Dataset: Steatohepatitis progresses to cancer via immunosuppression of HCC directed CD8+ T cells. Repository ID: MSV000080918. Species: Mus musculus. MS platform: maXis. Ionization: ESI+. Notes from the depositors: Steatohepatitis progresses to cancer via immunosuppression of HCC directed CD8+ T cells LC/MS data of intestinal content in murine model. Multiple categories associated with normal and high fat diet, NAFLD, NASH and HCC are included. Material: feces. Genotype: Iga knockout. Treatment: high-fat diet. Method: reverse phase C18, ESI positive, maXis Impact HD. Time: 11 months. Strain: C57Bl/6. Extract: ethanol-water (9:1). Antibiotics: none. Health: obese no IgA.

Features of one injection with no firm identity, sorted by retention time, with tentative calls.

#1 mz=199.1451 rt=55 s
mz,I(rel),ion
84.042,9,
86.094,7,
116.986,12,
120.076,11,
128.070,7,C6H10NO2+ loss of C4H9N
153.132,11,
156.975,9,
158.012,10,
159.975,7,
174.989,19,
175.117,7,
181.134,100,C10H17N2O+ loss of H2O
182.136,21,
199.144,97,C10H19N2O2+ (precursor)
What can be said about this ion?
Ion formula probably C10H19N2O2+.

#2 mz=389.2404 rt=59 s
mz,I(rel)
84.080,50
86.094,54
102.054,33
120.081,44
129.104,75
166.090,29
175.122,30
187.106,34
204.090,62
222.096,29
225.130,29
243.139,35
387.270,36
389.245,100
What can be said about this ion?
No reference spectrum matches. Formula: undetermined. Small ions: 120.081 C8H10N+, 102.054 C4H8NO2+, 84.080 C5H10N+.

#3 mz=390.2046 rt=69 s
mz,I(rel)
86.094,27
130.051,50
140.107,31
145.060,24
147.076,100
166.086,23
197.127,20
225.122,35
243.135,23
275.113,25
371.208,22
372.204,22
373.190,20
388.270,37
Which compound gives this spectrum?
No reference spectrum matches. Formula: undetermined. Small ions: 147.076 C5H11N2O3+, 145.060 C5H9N2O3+.

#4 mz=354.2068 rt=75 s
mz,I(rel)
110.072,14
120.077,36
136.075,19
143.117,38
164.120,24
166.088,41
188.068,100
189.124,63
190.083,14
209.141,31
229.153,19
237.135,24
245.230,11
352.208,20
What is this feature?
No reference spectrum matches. Formula: undetermined.

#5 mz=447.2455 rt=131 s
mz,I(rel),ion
86.095,42,
120.081,21,C8H10N+
129.102,18,C6H13N2O+
132.103,21,C6H14NO2+
136.076,22,C8H10NO+
201.124,46,C9H17N2O3+
215.141,24,C13H17N3+•
219.136,62,C12H17N3O+•
229.120,77,C13H15N3O+•
229.156,19,C14H19N3+•
316.152,17,
429.237,22,
445.246,32,
447.244,100,C19H35N4O8+ (precursor)
What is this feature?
Ion formula probably C19H35N4O8+. A better scan would help confirm this.

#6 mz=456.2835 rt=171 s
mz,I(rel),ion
86.096,46,C5H12N+
110.072,26,C5H8N3+
120.082,52,C8H10N+
129.104,25,
136.076,34,C8H10NO+
200.142,33,
212.104,28,
228.137,20,
229.157,59,C14H19N3+•
237.126,49,C15H15N3+•
297.192,21,C14H25N4O3+
341.220,33,
454.737,19,
456.284,100,C21H38N5O6+ (precursor)
Identity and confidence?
Ion C21H38N5O6+, likely [M+H]+ of C21H37N5O6; structure open. A better scan would help confirm this.

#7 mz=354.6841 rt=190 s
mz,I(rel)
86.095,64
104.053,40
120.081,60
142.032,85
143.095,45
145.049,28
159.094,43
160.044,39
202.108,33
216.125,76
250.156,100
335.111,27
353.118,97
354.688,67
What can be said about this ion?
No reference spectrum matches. Formula: undetermined. Small ions: 120.081 C8H10N+.

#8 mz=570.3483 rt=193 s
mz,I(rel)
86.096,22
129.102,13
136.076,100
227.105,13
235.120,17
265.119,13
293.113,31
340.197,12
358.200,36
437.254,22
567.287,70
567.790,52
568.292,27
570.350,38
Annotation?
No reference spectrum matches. Formula: undetermined. Small ions: 136.076 C8H10NO+, 86.096 C5H12N+.
